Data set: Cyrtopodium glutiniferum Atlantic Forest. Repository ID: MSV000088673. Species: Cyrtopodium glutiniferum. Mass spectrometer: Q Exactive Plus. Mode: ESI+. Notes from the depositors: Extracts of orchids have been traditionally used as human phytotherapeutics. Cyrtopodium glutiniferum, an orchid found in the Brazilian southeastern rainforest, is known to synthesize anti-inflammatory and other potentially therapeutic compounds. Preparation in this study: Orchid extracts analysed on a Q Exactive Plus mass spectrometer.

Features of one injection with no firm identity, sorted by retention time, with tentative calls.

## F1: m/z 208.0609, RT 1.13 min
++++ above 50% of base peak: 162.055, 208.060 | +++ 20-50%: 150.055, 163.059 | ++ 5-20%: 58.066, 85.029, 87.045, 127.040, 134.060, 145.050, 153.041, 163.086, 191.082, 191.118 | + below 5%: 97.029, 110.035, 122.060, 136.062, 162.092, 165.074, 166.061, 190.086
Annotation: Likely formula C10H9NO4 ([M+H]+, ion C10H10NO4+).
Annotated peaks: 208.060 precursor | 162.055 C9H8NO2+ loss of CH2O2 | 150.055 C8H8NO2+ loss of C2H2O2 | 134.060 C8H8NO+ loss of C2H2O3 | 127.040 C6H7O3+ loss of C4H3NO | 122.060 C7H8NO+ loss of C3H2O3 | 97.029 C5H5O2+ | 87.045 C4H7O2+ | 85.029 C4H5O2+

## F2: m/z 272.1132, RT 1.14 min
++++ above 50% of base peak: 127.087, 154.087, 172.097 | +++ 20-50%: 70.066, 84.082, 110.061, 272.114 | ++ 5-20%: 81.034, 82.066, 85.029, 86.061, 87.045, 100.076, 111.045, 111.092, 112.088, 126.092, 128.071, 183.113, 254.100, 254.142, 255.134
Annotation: Ion formula C12H18NO6+; adduct and structure open. This scan alone may not settle the call.
Annotated peaks: 272.114 precursor | 172.097 C8H14NO3+ | 154.087 C8H12NO2+ | 128.071 C6H10NO2+ | 126.092 C7H12NO+ | 111.045 C6H7O2+ | 110.061 C6H8NO+ | 100.076 C5H10NO+ | 87.045 C4H7O2+ | 86.061 C4H8NO+ | 85.029 C4H5O2+ | 84.082 C5H10N+ | 82.066 C5H8N+ | 81.034 C5H5O+ | 70.066 C4H8N+

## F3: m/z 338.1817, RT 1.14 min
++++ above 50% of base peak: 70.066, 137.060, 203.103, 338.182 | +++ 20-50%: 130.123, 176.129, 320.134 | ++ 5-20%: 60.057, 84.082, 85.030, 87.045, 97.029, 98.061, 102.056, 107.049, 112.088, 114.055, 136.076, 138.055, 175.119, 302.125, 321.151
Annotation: Mass differences fit C6H10O5 to 176.129. Small ions: 138.055 C7H8NO2+, 130.123 C7H16NO+, 114.055 C5H8NO2+, 112.088 C5H10N3+, 107.049 C7H7O+, 102.056 C4H8NO2+, 98.061 C5H8NO+, 97.029 C5H5O2+, 87.045 C4H7O2+, 84.082 C5H10N+, 70.066 C4H8N+. Commonly read as 84.082 (lysine or pipecolate immonium), 70.066 (proline immonium), though other structures fit. No formula scored well. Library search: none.

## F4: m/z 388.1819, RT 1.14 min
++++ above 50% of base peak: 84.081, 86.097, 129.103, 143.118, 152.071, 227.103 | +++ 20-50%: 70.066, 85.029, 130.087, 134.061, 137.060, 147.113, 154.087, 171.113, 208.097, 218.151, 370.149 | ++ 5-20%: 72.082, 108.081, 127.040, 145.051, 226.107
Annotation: Small ions: 171.113 C8H15N2O2+, 154.087 C8H12NO2+, 152.071 C8H10NO2+, 147.113 C6H15N2O2+, 145.051 C6H9O4+, 143.118 C7H15N2O+, 130.087 C6H12NO2+, 129.103 C6H13N2O+, 127.040 C6H7O3+, 108.081 C7H10N+, 86.097 C5H12N+, 85.029 C4H5O2+, 84.081 C5H10N+, 72.082 C4H10N+, 70.066 C4H8N+. Commonly read as 86.097 (leucine or isoleucine immonium), 84.081 (lysine or pipecolate immonium), 70.066 (proline immonium), though other structures fit. No formula scored well. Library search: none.

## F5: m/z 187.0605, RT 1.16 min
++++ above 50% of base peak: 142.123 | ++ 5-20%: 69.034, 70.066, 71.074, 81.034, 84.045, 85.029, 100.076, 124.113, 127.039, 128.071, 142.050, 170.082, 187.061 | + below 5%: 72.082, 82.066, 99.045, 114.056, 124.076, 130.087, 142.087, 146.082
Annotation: Ion formula C8H11O5+; adduct and structure open. This scan alone may not settle the call. Much of the strong signal is not assigned to this ion.

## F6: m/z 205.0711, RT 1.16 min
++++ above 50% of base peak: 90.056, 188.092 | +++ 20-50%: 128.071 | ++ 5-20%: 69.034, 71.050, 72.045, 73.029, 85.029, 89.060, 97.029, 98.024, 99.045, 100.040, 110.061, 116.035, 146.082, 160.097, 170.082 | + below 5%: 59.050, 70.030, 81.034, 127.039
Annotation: Ion formula probably C8H13O6+. Much of the strong signal is not assigned to this ion.

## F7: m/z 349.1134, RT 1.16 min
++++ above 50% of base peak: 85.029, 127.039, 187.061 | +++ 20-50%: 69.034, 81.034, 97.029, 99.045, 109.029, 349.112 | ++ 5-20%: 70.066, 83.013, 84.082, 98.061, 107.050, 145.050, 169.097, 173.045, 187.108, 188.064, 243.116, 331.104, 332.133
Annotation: Mass differences fit C6H10O5 to 187.061. Small ions: 127.039 C6H7O3+, 109.029 C6H5O2+, 107.050 C7H7O+, 99.045 C5H7O2+, 98.061 C5H8NO+, 97.029 C5H5O2+, 85.029 C4H5O2+, 84.082 C5H10N+, 83.013 C4H3O2+, 81.034 C5H5O+, 70.066 C4H8N+, 69.034 C4H5O+. No formula scored well. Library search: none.

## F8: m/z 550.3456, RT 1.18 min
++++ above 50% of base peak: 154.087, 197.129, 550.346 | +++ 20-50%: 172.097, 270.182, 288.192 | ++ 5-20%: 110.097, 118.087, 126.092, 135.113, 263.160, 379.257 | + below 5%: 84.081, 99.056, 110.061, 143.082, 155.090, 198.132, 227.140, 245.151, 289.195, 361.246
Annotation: Small ions: 172.097 C8H14NO3+, 154.087 C8H12NO2+, 143.082 C6H11N2O2+, 135.113 C5H15N2O2+, 126.092 C7H12NO+, 118.087 C5H12NO2+, 110.097 C7H12N+. No formula scored well. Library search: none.
